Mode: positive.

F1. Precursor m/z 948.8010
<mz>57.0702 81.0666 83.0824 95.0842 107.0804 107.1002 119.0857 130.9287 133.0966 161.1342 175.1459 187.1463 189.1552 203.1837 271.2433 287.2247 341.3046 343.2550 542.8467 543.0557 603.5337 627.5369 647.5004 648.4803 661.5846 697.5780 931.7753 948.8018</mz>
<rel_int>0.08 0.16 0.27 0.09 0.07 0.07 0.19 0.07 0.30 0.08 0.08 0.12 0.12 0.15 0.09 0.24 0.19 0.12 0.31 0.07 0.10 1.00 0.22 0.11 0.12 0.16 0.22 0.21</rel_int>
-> The ion is C61H106NO6+. RT 10.4 min.

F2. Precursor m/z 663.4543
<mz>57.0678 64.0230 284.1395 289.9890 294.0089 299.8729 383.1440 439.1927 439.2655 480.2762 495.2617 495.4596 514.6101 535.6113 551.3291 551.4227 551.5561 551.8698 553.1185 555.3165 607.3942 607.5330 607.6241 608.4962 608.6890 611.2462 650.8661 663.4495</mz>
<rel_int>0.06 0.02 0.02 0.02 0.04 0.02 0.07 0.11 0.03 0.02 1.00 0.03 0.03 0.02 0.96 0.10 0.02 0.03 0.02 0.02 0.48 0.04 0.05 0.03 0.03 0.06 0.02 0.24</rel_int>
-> The ion is C42H64O4P+. This scan alone may not settle the call. RT 10.5 min.

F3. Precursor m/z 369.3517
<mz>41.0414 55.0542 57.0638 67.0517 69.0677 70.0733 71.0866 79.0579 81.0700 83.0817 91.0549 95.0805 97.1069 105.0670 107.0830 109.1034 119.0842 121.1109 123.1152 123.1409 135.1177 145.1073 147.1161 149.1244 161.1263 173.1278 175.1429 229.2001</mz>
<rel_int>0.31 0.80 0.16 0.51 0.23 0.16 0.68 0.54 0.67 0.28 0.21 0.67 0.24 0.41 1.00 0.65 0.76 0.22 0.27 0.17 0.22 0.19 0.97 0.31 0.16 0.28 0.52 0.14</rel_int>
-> The ion is C27H45+. Some main peaks are unassigned, so the spectrum may be mixed. RT 10.5 min.

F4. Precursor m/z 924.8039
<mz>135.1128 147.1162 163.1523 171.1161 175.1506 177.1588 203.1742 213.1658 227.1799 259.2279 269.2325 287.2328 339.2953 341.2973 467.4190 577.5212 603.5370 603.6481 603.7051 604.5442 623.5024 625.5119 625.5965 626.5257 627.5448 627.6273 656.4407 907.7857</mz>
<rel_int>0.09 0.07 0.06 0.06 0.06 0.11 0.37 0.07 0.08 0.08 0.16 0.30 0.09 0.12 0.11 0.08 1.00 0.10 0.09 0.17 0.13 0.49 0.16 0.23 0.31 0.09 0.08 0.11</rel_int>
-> The ion is C59H106NO6+. RT 10.5 min.

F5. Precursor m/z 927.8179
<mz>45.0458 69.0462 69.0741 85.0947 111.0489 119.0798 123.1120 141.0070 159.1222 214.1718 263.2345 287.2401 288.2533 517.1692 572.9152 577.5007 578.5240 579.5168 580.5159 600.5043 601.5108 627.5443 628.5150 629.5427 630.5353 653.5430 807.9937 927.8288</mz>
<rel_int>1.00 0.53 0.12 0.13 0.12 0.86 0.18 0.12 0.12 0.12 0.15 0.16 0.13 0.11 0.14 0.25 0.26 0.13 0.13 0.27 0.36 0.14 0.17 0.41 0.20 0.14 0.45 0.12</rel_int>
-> Tentative composition C59H108NO6+. What was isolated is the M+1 isotope of that ion. RT 10.5 min.

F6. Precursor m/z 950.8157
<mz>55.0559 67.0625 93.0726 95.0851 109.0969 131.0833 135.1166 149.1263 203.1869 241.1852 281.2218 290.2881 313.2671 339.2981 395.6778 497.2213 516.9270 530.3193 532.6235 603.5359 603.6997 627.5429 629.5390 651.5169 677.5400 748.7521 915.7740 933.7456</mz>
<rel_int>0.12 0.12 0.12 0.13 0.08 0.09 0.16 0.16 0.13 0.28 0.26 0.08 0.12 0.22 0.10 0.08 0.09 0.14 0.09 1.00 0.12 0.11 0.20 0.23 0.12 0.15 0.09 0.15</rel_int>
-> Tentative composition C61H108NO6+. RT 10.6 min.

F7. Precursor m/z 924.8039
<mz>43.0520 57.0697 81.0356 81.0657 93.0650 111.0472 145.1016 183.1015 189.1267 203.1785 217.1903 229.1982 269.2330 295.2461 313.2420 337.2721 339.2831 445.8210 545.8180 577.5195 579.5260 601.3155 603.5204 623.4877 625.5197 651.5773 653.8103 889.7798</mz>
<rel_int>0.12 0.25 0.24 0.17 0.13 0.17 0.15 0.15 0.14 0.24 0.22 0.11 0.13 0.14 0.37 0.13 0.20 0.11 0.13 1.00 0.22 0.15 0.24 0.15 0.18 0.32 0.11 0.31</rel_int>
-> The ion is C59H106NO6+. RT 10.6 min.

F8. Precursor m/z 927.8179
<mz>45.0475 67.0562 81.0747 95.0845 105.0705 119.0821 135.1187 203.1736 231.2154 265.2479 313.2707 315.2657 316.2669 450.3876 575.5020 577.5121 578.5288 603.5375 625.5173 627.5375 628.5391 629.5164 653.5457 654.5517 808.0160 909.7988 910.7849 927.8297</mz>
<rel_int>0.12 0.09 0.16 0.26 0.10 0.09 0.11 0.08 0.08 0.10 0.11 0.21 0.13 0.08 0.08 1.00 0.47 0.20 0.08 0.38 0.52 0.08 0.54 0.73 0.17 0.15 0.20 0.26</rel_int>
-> The ion is C59H108NO6+. What was isolated is the M+1 isotope of that ion. RT 10.7 min.

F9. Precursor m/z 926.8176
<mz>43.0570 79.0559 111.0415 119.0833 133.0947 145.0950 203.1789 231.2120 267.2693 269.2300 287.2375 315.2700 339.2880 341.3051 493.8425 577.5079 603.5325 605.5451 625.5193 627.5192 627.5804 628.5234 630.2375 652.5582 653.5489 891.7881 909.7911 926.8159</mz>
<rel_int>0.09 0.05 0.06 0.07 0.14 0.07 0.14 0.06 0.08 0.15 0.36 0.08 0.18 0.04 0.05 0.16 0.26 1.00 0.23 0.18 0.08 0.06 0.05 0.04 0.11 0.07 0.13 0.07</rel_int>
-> The ion is C59H108NO6+. RT 10.8 min.

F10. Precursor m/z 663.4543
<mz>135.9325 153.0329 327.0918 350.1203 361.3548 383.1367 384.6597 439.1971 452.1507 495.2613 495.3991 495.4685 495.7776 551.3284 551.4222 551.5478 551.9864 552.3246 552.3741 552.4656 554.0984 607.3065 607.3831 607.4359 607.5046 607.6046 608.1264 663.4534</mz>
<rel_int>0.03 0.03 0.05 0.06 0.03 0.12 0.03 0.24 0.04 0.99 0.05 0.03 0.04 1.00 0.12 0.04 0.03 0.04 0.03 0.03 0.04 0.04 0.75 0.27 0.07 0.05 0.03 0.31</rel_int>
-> The ion is C42H64O4P+. This scan alone may not settle the call. RT 10.9 min.

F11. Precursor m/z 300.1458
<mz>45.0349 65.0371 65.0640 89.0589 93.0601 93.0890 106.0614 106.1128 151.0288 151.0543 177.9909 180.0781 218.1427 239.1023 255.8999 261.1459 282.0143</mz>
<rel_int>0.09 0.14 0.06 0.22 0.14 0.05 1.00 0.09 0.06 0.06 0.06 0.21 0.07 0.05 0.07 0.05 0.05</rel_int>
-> Low-mass fragments fit 151.0543 C12H7+, 89.0589 C4H9O2+. Possible markers: 89.0589 (polyethylene glycol unit). Formula: undetermined. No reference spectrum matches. RT 11.0 min.

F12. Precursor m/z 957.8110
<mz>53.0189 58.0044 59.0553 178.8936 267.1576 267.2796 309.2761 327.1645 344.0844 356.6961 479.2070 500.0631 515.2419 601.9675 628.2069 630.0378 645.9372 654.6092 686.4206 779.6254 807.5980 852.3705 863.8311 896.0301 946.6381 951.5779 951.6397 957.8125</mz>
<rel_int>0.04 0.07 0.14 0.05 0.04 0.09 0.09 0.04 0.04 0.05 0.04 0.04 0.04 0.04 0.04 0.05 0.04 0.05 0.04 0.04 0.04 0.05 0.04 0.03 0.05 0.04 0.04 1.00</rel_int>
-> Tentative composition C60H109O8+. RT 11.0 min.

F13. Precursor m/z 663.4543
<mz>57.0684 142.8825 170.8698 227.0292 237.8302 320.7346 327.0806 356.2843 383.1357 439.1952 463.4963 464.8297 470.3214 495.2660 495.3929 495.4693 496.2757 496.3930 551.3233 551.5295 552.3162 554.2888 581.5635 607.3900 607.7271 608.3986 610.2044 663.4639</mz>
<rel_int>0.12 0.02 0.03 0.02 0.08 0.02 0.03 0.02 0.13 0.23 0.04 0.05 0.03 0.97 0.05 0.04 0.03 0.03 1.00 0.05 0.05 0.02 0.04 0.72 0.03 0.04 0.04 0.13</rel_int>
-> The ion is C42H64O4P+. This scan alone may not settle the call. Confidence 0.97. RT 11.0 min.
Peaks: m/z 495.2660 C30H40O4P+ | m/z 495.3929 C30H56O3P+ | m/z 607.3900 C38H56O4P+

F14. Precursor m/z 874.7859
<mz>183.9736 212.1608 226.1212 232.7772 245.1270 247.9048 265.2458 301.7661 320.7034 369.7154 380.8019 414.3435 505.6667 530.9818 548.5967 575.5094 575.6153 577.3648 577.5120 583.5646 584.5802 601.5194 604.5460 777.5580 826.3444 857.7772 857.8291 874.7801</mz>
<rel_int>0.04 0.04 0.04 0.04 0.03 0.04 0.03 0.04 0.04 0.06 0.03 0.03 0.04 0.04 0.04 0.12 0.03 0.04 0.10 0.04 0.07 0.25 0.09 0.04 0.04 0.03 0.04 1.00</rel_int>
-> The ion is C55H104NO6+. RT 11.1 min.

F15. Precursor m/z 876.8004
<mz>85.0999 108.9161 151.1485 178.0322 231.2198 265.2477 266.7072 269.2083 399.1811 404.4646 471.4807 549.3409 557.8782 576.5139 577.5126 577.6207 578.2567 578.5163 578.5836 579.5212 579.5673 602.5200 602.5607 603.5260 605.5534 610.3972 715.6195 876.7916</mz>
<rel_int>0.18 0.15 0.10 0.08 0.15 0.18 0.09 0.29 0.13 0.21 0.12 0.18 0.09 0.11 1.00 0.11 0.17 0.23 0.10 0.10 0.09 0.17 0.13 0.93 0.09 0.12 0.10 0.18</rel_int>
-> Tentative composition C55H106NO6+. RT 11.1 min.

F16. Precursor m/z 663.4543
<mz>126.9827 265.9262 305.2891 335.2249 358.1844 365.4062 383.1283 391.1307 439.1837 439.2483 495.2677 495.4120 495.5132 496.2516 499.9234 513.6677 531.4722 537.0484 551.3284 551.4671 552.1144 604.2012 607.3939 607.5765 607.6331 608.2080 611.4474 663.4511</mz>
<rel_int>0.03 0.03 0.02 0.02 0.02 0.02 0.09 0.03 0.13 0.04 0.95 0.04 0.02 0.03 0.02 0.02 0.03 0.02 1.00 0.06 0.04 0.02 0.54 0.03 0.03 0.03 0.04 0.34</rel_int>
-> The ion is C42H64O4P+. This scan alone may not settle the call. RT 11.2 min.

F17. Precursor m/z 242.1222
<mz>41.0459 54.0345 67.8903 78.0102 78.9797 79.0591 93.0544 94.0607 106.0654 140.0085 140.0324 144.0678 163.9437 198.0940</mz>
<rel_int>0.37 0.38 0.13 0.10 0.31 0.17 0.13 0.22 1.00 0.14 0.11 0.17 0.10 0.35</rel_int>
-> Low-mass fragments fit 106.0654 C7H8N+, 93.0544 C3H9O3+. Formula: undetermined. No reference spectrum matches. RT 11.2 min.

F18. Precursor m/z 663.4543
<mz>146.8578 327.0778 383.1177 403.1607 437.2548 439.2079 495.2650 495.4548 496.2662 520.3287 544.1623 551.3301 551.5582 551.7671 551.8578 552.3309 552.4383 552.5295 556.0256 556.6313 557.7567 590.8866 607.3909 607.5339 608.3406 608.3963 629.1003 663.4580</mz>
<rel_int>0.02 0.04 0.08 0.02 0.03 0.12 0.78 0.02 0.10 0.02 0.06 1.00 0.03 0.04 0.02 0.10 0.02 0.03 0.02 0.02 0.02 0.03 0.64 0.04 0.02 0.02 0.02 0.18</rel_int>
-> The ion is C42H64O4P+. This scan alone may not settle the call. Confidence 0.96. RT 11.3 min.
Peaks: m/z 327.0778 C18H16O4P+ | m/z 495.2650 C30H40O4P+ | m/z 607.3909 C38H56O4P+ | m/z 663.4580 C42H64O4P+ (precursor)

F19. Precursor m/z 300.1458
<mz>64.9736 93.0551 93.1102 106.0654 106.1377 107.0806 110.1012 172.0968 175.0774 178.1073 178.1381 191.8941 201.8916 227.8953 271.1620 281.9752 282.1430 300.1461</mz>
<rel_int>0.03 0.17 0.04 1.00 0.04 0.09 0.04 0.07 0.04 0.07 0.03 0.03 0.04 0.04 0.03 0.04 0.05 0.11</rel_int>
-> Low-mass fragments fit 172.0968 C8H14NO3+, 107.0806 C3H11N2O2+, 106.0654 C7H8N+. Formula: undetermined. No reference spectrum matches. RT 11.3 min.

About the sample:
Source: Rattus norvegicus
Treatment: resistant starch (high-amylose starch)
Method: lipidomics CSH MS/MS positive
Group: pooled sample per diet group
Material: plasma
Project: Metabolomics Workbench ST000343 - GNPS - Modification of metabolites by gut microbiota in response to diet
Keywords: Metabolomics Workbench, ST000343, Case-Control (3 groups)
